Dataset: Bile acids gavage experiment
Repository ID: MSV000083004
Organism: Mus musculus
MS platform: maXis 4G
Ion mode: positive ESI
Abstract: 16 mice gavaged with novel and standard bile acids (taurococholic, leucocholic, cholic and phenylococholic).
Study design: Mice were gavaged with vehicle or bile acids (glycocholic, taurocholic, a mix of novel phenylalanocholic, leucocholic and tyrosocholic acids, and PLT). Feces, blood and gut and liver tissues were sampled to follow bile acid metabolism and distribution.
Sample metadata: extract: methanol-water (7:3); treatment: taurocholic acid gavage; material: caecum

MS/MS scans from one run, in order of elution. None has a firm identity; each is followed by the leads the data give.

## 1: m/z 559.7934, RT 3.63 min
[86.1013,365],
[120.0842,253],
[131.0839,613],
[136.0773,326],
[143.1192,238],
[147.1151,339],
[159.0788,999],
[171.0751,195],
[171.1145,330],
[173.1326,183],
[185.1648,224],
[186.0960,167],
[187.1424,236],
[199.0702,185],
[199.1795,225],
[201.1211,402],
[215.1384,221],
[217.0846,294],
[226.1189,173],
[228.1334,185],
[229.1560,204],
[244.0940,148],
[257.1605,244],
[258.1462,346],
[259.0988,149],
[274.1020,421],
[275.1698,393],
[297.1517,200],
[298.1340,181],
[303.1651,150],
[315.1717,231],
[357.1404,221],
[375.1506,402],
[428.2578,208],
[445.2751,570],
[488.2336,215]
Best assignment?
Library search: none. No confident formula. By mass alone: 173.1326 C13H17+, 143.1192 C7H15N2O+.

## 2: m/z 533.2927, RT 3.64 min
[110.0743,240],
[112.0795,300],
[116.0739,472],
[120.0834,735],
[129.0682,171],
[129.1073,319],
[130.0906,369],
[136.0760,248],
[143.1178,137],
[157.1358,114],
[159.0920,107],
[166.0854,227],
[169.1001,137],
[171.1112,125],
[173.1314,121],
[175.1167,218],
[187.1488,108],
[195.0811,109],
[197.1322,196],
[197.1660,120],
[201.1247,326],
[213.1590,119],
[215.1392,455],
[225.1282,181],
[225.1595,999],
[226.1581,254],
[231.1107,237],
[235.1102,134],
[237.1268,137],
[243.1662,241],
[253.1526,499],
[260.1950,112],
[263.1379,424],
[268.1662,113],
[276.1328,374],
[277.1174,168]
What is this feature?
Composition C27H41N4O7+; not identified further. A better scan would help confirm this. Confidence 0.90.
Annotated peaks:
- 136.0760 = C8H10NO+
- 143.1178 = C7H15N2O+
- 159.0920 = C10H11N2+
- 187.1488 = C14H19+
- 195.0811 = C14H11O+
- 197.1322 = C15H17+
- 197.1660 = C11H21N2O+
- 201.1247 = C9H17N2O3+
- 213.1590 = C11H21N2O2+
- 215.1392 = C10H19N2O3+
- 225.1282 = C16H17O+
- 225.1595 = C12H21N2O2+
- 226.1581 = C16H20N+
- 235.1102 = C15H13N3+•
- 237.1268 = C17H17O+
- 263.1379 = C14H19N2O3+
- 268.1662 = C13H22N3O3+
- 277.1174 = C14H17N2O4+

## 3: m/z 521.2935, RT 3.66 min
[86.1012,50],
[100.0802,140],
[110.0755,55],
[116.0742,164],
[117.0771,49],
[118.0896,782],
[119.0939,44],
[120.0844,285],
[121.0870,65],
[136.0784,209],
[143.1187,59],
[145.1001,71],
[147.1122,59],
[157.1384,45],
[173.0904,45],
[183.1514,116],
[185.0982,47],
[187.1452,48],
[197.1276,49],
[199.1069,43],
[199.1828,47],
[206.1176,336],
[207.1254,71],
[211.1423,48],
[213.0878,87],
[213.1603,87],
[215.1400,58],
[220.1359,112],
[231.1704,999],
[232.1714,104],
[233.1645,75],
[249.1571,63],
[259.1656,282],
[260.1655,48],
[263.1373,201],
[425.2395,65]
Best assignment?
Likely formula C26H40N4O7 ([M+H]+, ion C26H41N4O7+).
